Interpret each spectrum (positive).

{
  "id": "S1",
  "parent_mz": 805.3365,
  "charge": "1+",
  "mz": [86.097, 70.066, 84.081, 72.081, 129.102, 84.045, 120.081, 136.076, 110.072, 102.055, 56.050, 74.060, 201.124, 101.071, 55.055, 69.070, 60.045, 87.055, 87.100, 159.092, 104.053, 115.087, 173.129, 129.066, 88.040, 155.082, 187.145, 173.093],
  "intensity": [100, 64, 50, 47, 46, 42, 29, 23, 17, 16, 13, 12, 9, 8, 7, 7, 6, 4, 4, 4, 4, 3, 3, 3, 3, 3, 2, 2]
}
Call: Small ions: 136.076 C8H10NO+, 129.102 C6H13N2O+, 120.081 C8H10N+, 110.072 C5H8N3+, 102.055 C4H8NO2+, 101.071 C4H9N2O+, 86.097 C5H12N+, 84.081 C5H10N+, 84.045 C4H6NO+, 74.060 C3H8NO+, 72.081 C4H10N+, 70.066 C4H8N+, 69.070 C5H9+, 60.045 C2H6NO+, 56.050 C3H6N+, 55.055 C4H7+. It comes off at 4.3 min.

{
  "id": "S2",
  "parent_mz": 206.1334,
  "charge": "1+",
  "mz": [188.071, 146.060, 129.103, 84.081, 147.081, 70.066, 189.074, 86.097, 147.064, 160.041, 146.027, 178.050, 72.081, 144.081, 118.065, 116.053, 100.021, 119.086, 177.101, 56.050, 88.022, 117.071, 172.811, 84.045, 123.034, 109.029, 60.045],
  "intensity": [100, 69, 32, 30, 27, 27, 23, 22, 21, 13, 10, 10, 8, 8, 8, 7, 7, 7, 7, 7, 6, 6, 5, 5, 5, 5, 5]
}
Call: Small ions: 129.103 C6H13N2O+, 86.097 C5H12N+, 84.081 C5H10N+, 72.081 C4H10N+, 70.066 C4H8N+, 56.050 C3H6N+. It comes off at 1.4 min.

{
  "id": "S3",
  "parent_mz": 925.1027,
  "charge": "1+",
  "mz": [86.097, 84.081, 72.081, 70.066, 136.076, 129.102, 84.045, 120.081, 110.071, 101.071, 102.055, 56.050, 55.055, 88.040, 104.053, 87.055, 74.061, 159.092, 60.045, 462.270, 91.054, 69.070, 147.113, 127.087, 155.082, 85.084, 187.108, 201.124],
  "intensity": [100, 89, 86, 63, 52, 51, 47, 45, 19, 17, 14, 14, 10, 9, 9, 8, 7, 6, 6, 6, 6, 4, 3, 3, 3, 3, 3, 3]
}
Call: Small ions: 159.092 C10H11N2+, 136.076 C8H10NO+, 129.102 C6H13N2O+, 120.081 C8H10N+, 110.071 C5H8N3+, 102.055 C4H8NO2+, 101.071 C4H9N2O+, 91.054 C7H7+, 88.040 C3H6NO2+, 87.055 C3H7N2O+, 86.097 C5H12N+, 84.081 C5H10N+, 84.045 C4H6NO+, 74.061 C3H8NO+, 72.081 C4H10N+, 70.066 C4H8N+, 60.045 C2H6NO+, 56.050 C3H6N+, 55.055 C4H7+. It comes off at 4.3 min.

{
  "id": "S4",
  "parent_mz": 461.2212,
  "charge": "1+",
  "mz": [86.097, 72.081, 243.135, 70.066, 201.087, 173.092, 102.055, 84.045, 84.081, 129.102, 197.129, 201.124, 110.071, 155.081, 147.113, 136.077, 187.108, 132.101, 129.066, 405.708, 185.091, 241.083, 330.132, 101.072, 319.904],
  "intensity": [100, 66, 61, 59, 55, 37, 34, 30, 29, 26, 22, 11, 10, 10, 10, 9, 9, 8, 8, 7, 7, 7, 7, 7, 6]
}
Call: Small ions: 173.092 C7H13N2O3+, 155.081 C7H11N2O2+, 147.113 C6H15N2O2+, 129.102 C6H13N2O+, 129.066 C5H9N2O2+, 110.071 C5H8N3+, 102.055 C4H8NO2+, 101.072 C4H9N2O+, 86.097 C5H12N+, 84.081 C5H10N+, 84.045 C4H6NO+, 72.081 C4H10N+, 70.066 C4H8N+. It comes off at 1.5 min.

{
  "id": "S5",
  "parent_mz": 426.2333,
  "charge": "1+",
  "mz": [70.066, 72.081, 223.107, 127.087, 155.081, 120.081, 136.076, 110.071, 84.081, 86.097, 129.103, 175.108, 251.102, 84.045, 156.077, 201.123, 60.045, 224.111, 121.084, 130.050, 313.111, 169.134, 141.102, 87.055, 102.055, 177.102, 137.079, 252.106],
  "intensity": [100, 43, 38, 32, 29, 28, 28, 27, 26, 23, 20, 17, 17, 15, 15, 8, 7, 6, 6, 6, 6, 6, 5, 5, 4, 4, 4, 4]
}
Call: Tentative composition C19H32N5O6+. Estimated probability 0.67. It comes off at 0.8 min.
Peaks: 60.045 C2H6NO+; 70.066 C4H8N+; 72.081 C4H10N+; 84.045 C4H6NO+; 84.081 C5H10N+; 86.097 C5H12N+; 87.055 C3H7N2O+; 102.055 C4H8NO2+; 110.071 C5H8N3+; 120.081 C8H10N+; 127.087 C6H11N2O+; 129.103 C6H13N2O+; 130.050 C5H8NO3+; 136.076 C8H10NO+; 141.102 C7H13N2O+; 155.081 C7H11N2O2+; 156.077 C6H10N3O2+; 169.134 C9H17N2O+; 175.108 C7H15N2O3+; 177.102 C10H13N2O+; 201.123 C9H17N2O3+; 223.107 C11H15N2O3+; 251.102 C12H15N2O4+
Candidates for C19H31N5O6 [M+H]+, with the chance of each: CC(C)C(NC(=O)C1CCCN1C(=O)C1CCCN1C(=O)CN)C(=O)NCC(=O)O (in silico) 0.19; not listed 0.81

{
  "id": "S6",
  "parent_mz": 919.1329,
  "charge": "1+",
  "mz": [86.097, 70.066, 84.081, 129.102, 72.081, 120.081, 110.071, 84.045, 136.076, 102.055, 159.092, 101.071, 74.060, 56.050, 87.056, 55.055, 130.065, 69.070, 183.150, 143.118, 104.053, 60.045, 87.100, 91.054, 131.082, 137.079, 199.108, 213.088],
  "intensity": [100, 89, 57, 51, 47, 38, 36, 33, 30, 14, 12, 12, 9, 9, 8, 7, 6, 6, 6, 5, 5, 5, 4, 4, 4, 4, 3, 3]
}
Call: Small ions: 159.092 C10H11N2+, 143.118 C7H15N2O+, 136.076 C8H10NO+, 130.065 C9H8N+, 129.102 C6H13N2O+, 120.081 C8H10N+, 110.071 C5H8N3+, 102.055 C4H8NO2+, 101.071 C4H9N2O+, 87.056 C3H7N2O+, 86.097 C5H12N+, 84.081 C5H10N+, 84.045 C4H6NO+, 74.060 C3H8NO+, 72.081 C4H10N+, 70.066 C4H8N+, 69.070 C5H9+, 56.050 C3H6N+, 55.055 C4H7+. It comes off at 4.4 min.

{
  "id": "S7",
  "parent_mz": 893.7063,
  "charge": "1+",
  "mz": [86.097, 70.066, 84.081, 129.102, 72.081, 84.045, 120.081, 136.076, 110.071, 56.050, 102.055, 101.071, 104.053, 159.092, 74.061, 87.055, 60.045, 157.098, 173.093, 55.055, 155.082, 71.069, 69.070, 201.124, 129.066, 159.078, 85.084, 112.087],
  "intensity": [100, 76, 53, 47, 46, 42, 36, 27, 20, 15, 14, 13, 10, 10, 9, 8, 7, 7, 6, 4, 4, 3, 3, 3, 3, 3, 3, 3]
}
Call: Small ions: 159.092 C10H11N2+, 157.098 C7H13N2O2+, 136.076 C8H10NO+, 129.102 C6H13N2O+, 120.081 C8H10N+, 110.071 C5H8N3+, 102.055 C4H8NO2+, 101.071 C4H9N2O+, 87.055 C3H7N2O+, 86.097 C5H12N+, 84.081 C5H10N+, 84.045 C4H6NO+, 74.061 C3H8NO+, 72.081 C4H10N+, 70.066 C4H8N+, 60.045 C2H6NO+, 56.050 C3H6N+. It comes off at 4.3 min.

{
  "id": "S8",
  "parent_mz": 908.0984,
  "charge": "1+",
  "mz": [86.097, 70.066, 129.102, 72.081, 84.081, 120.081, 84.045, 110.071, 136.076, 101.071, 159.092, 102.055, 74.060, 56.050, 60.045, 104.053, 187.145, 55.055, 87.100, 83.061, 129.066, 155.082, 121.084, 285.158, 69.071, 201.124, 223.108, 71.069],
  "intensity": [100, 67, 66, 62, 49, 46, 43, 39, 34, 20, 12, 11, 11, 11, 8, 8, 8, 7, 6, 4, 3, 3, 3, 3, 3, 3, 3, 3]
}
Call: Small ions: 159.092 C10H11N2+, 136.076 C8H10NO+, 129.102 C6H13N2O+, 120.081 C8H10N+, 110.071 C5H8N3+, 102.055 C4H8NO2+, 101.071 C4H9N2O+, 86.097 C5H12N+, 84.081 C5H10N+, 84.045 C4H6NO+, 74.060 C3H8NO+, 72.081 C4H10N+, 70.066 C4H8N+, 60.045 C2H6NO+, 56.050 C3H6N+, 55.055 C4H7+. It comes off at 3.9 min.

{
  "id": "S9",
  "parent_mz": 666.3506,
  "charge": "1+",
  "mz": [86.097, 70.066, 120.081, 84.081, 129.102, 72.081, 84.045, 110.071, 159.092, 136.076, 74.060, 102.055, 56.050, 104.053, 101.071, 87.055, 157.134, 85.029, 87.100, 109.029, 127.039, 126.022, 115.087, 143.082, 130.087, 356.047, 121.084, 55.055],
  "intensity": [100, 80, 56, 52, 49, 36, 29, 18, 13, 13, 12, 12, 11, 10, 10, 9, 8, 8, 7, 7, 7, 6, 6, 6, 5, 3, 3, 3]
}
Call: Small ions: 159.092 C10H11N2+, 157.134 C8H17N2O+, 143.082 C6H11N2O2+, 136.076 C8H10NO+, 130.087 C6H12NO2+, 129.102 C6H13N2O+, 127.039 C6H7O3+, 120.081 C8H10N+, 115.087 C5H11N2O+, 110.071 C5H8N3+, 109.029 C6H5O2+, 102.055 C4H8NO2+, 101.071 C4H9N2O+, 87.055 C3H7N2O+, 86.097 C5H12N+, 85.029 C4H5O2+, 84.081 C5H10N+, 84.045 C4H6NO+, 74.060 C3H8NO+, 72.081 C4H10N+, 70.066 C4H8N+, 56.050 C3H6N+. It comes off at 3.6 min.

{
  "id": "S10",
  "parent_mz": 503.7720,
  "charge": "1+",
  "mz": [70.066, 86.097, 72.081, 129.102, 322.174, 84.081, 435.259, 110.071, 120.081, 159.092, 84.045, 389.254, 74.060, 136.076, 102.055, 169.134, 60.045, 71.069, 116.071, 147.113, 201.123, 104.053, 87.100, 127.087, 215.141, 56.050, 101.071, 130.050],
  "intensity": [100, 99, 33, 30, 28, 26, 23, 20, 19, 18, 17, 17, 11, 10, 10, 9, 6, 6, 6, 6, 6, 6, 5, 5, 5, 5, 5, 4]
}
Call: Small ions: 169.134 C9H17N2O+, 159.092 C10H11N2+, 147.113 C6H15N2O2+, 136.076 C8H10NO+, 129.102 C6H13N2O+, 127.087 C6H11N2O+, 120.081 C8H10N+, 116.071 C5H10NO2+, 110.071 C5H8N3+, 102.055 C4H8NO2+, 86.097 C5H12N+, 84.081 C5H10N+, 84.045 C4H6NO+, 74.060 C3H8NO+, 72.081 C4H10N+, 70.066 C4H8N+, 60.045 C2H6NO+. It comes off at 2.9 min.

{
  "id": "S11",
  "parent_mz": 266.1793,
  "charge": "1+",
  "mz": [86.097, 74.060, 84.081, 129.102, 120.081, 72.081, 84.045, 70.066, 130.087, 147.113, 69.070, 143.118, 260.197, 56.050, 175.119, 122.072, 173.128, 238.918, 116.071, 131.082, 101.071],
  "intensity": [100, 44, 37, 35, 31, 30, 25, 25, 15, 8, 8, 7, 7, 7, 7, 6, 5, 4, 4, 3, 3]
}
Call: Small ions: 86.097 C5H12N+, 74.060 C3H8NO+, 72.081 C4H10N+, 56.050 C3H6N+. It comes off at 1.7 min.

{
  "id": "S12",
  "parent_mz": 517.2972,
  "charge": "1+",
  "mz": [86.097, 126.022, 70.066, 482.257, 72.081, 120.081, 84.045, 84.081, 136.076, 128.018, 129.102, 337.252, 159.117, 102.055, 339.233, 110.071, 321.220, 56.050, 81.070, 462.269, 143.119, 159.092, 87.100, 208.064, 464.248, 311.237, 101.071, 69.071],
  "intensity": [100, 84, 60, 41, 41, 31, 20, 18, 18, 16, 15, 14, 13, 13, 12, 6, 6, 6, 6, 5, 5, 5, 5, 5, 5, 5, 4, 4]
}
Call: Small ions: 159.117 C12H15+, 159.092 C10H11N2+, 143.119 C7H15N2O+, 136.076 C8H10NO+, 129.102 C6H13N2O+, 120.081 C8H10N+, 110.071 C5H8N3+, 102.055 C4H8NO2+, 86.097 C5H12N+, 84.081 C5H10N+, 84.045 C4H6NO+, 81.070 C6H9+, 72.081 C4H10N+, 70.066 C4H8N+, 56.050 C3H6N+. It comes off at 3.5 min.

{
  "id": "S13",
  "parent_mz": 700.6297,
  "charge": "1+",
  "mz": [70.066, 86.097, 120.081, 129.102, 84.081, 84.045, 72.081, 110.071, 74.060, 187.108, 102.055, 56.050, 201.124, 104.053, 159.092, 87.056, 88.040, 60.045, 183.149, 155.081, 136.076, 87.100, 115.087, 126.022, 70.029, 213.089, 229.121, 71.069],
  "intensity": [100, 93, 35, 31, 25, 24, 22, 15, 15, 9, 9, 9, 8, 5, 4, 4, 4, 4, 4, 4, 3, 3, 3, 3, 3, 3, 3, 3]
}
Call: Small ions: 129.102 C6H13N2O+, 120.081 C8H10N+, 110.071 C5H8N3+, 102.055 C4H8NO2+, 86.097 C5H12N+, 84.081 C5H10N+, 84.045 C4H6NO+, 74.060 C3H8NO+, 72.081 C4H10N+, 70.066 C4H8N+, 56.050 C3H6N+. It comes off at 3.7 min.

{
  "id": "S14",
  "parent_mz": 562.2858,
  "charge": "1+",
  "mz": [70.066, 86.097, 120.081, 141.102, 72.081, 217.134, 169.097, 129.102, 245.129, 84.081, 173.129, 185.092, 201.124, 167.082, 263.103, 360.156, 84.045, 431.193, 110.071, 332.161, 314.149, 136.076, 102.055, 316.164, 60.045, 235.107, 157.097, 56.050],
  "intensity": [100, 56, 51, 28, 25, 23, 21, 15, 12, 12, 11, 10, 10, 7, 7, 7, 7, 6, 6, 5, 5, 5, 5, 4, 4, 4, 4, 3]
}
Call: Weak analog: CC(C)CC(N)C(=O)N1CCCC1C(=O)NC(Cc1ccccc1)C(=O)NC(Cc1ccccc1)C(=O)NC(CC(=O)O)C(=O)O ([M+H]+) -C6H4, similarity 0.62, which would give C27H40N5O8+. Small ions: 173.129 C8H17N2O2+, 169.097 C8H13N2O2+, 167.082 C8H11N2O2+, 141.102 C7H13N2O+, 129.102 C6H13N2O+, 120.081 C8H10N+, 110.071 C5H8N3+, 86.097 C5H12N+, 84.081 C5H10N+, 84.045 C4H6NO+, 72.081 C4H10N+, 70.066 C4H8N+. It comes off at 3.4 min.

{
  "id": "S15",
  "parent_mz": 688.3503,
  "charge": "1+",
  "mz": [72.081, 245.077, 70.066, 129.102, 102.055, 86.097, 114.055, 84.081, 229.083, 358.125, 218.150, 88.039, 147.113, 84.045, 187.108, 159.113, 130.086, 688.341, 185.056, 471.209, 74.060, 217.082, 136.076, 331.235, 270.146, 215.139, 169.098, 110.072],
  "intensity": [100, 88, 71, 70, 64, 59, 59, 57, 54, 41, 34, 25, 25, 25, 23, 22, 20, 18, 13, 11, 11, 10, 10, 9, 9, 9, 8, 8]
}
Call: Tentative composition C29H50N7O12+. Estimated probability 0.62. It comes off at 2.3 min.
Peaks: 70.066 C4H8N+; 72.081 C4H10N+; 74.060 C3H8NO+; 84.045 C4H6NO+; 84.081 C5H10N+; 86.097 C5H12N+; 88.039 C3H6NO2+; 102.055 C4H8NO2+; 110.072 C5H8N3+; 114.055 C5H8NO2+; 129.102 C6H13N2O+; 130.086 C6H12NO2+; 136.076 C8H10NO+; 147.113 C6H15N2O2+; 159.113 C7H15N2O2+; 169.098 C8H13N2O2+; 185.056 C7H9N2O4+; 187.108 C8H15N2O3+; 215.139 C10H19N2O3+; 217.082 C8H13N2O5+; 218.150 C9H20N3O3+; 245.077 C9H13N2O6+; 331.235 C15H31N4O4+; 471.209 C20H31N4O9+

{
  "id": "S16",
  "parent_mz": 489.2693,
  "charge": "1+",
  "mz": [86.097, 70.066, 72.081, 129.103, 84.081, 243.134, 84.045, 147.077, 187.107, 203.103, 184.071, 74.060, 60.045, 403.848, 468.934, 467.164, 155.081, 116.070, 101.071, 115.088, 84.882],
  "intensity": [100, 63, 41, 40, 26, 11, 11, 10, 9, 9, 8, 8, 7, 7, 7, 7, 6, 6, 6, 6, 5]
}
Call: Small ions: 129.103 C6H13N2O+, 116.070 C5H10NO2+, 101.071 C4H9N2O+, 86.097 C5H12N+, 84.081 C5H10N+, 84.045 C4H6NO+, 74.060 C3H8NO+, 72.081 C4H10N+, 70.066 C4H8N+, 60.045 C2H6NO+. It comes off at 1.3 min.

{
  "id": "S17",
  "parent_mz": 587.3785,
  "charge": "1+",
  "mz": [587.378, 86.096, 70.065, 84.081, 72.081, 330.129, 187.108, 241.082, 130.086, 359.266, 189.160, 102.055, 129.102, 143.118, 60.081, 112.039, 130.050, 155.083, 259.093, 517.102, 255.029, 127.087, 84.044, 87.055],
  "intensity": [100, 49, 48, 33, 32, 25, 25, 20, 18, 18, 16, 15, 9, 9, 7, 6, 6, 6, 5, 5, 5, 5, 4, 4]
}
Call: Small ions: 143.118 C7H15N2O+, 130.050 C5H8NO3+, 129.102 C6H13N2O+, 127.087 C6H11N2O+, 112.039 C5H6NO2+, 102.055 C4H8NO2+, 87.055 C3H7N2O+, 86.096 C5H12N+, 84.081 C5H10N+, 84.044 C4H6NO+, 72.081 C4H10N+, 70.065 C4H8N+, 60.081 C3H10N+. It comes off at 0.9 min.

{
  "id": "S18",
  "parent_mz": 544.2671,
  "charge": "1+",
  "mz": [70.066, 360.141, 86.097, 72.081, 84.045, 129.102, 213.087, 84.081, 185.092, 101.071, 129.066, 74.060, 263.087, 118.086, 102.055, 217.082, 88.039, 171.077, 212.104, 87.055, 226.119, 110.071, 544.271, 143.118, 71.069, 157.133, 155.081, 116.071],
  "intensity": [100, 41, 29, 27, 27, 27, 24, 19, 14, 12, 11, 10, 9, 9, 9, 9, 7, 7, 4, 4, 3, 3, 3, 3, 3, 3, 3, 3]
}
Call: Small ions: 171.077 C7H11N2O3+, 129.102 C6H13N2O+, 129.066 C5H9N2O2+, 118.086 C5H12NO2+, 102.055 C4H8NO2+, 101.071 C4H9N2O+, 88.039 C3H6NO2+, 86.097 C5H12N+, 84.081 C5H10N+, 84.045 C4H6NO+, 74.060 C3H8NO+, 72.081 C4H10N+, 70.066 C4H8N+. It comes off at 2.0 min.

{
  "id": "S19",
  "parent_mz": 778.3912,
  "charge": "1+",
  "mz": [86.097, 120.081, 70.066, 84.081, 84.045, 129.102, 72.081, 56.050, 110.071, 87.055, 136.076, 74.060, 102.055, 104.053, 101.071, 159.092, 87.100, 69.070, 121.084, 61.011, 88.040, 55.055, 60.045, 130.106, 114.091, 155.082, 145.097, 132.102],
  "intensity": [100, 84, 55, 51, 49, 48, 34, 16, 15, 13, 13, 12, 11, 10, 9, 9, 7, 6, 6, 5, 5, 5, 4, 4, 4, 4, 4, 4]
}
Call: Small ions: 159.092 C10H11N2+, 136.076 C8H10NO+, 129.102 C6H13N2O+, 120.081 C8H10N+, 110.071 C5H8N3+, 102.055 C4H8NO2+, 101.071 C4H9N2O+, 88.040 C3H6NO2+, 87.055 C3H7N2O+, 86.097 C5H12N+, 84.081 C5H10N+, 84.045 C4H6NO+, 74.060 C3H8NO+, 72.081 C4H10N+, 70.066 C4H8N+, 69.070 C5H9+, 56.050 C3H6N+, 55.055 C4H7+. It comes off at 4.1 min.
